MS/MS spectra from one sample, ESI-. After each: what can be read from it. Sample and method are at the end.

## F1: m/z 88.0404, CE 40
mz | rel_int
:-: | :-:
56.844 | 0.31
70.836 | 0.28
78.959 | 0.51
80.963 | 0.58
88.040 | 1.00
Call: Ion C3H6NO2-, likely [M-H]- of C3H7NO2; structure open. Much of the strong signal is not assigned to this ion. The spectrum may be mixed. It comes off at 815 s.

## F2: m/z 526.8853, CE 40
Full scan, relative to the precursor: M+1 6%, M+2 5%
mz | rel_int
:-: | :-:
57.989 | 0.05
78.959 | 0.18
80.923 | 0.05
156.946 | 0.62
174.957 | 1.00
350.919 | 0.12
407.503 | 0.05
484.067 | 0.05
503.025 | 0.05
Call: Likely inorganic or metal-containing ion. Estimated probability 0.80. It comes off at 810 s.

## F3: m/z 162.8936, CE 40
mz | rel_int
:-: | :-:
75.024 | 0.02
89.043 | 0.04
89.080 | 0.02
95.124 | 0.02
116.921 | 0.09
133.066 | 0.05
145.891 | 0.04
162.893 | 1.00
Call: Likely inorganic or metal-containing ion. A better scan would help confirm this. Estimated probability 0.78. The spectrum may be mixed. It comes off at 816 s.

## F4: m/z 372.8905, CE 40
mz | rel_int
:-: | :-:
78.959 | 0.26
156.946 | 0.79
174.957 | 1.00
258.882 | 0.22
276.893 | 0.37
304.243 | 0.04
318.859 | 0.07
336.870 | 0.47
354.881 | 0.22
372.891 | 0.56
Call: Likely inorganic or metal-containing ion. Estimated probability 0.80. The spectrum may be mixed. It comes off at 812 s.

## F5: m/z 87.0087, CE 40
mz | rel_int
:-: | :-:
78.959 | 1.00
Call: Best ion formula, uncertain: C3H3O3-. Much of the strong signal is not assigned to this ion. The spectrum may be mixed. It comes off at 816 s.

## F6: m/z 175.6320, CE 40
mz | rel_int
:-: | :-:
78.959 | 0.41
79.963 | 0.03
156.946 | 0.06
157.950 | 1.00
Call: Likely inorganic or metal-containing ion. Estimated probability 0.80. The spectrum may be mixed. It comes off at 814 s.

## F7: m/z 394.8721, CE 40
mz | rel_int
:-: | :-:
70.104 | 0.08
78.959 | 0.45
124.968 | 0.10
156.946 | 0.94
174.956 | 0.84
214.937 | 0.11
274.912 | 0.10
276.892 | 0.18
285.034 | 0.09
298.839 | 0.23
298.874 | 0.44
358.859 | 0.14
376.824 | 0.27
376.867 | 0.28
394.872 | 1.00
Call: Likely inorganic or metal-containing ion. Estimated probability 0.80. The spectrum may be mixed. It comes off at 815 s.

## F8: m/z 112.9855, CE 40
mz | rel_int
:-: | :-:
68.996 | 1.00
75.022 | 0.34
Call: [M-H]- of C2HF3O2, probably Trifluoroacetic acid, O=C(O)C(F)(F)F. Class: Carboxylic acids and derivatives. A better scan would help confirm this. Estimated probability 0.73. It comes off at 814 s.
Annotated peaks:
  68.996: CF3- (loss of CO2)
Chance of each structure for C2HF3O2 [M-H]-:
  0.73 Trifluoroacetic acid, O=C(O)C(F)(F)F
  0.27 not listed

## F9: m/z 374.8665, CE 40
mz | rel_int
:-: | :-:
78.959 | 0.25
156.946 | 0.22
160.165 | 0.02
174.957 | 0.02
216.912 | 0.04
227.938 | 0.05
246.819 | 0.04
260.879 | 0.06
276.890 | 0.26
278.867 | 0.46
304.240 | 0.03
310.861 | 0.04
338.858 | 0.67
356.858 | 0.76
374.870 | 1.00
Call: Likely inorganic or metal-containing ion. Estimated probability 0.80. The spectrum may be mixed. It comes off at 812 s.

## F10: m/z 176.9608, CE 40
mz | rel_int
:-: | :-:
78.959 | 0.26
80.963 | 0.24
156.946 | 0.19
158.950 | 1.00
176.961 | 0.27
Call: Likely inorganic or metal-containing ion. Estimated probability 0.80. It comes off at 811 s.

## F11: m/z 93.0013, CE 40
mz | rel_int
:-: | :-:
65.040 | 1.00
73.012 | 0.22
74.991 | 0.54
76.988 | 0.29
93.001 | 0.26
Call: Best ion formula, uncertain: C2H5O2S-. This ion alone may not settle the call. The spectrum may be mixed. It comes off at 817 s.

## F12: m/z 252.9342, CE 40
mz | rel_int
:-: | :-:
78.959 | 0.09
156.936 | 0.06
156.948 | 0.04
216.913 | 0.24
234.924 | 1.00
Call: Likely inorganic or metal-containing ion. Estimated probability 0.80. It comes off at 817 s.

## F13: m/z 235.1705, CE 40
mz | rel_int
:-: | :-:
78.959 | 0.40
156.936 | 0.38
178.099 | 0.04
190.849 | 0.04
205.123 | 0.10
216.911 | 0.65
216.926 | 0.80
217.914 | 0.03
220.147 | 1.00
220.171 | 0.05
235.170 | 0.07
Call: [M-H]- of C15H24O2; best candidate, uncertain: 2,6-di-tert-butyl-4-methoxyphenol, COc1cc(C(C)(C)C)c(O)c(C(C)(C)C)c1. The spectrum may be mixed. It comes off at 814 s.

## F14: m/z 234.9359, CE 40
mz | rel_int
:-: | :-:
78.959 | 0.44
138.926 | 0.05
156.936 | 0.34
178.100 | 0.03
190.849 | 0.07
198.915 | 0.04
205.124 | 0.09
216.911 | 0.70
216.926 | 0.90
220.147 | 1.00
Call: Likely inorganic or metal-containing ion. Estimated probability 0.80. The spectrum may be mixed. It comes off at 811 s.

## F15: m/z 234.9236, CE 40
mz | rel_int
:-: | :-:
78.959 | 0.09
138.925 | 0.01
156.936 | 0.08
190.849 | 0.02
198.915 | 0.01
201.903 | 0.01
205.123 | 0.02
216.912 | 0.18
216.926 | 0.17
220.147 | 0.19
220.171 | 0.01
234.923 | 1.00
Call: Likely inorganic or metal-containing ion. Estimated probability 0.80. It comes off at 812 s.

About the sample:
Instrument: Thermo Q Exactive HF-X Orbitrap
Method: negative ion data-dependent MS/MS
Run type: pooled QC
Sample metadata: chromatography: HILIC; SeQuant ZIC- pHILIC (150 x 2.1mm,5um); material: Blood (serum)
Dataset: Aromatic Microbial Metabolite Hippuric Acid Potentiates Pro-Inflammatory Responses in Macrophages through TLR-MyD88 Signaling and Lipid Remodeling - Non-targeted metabolomics of C57BL/6 mice infected with Escherichia coli
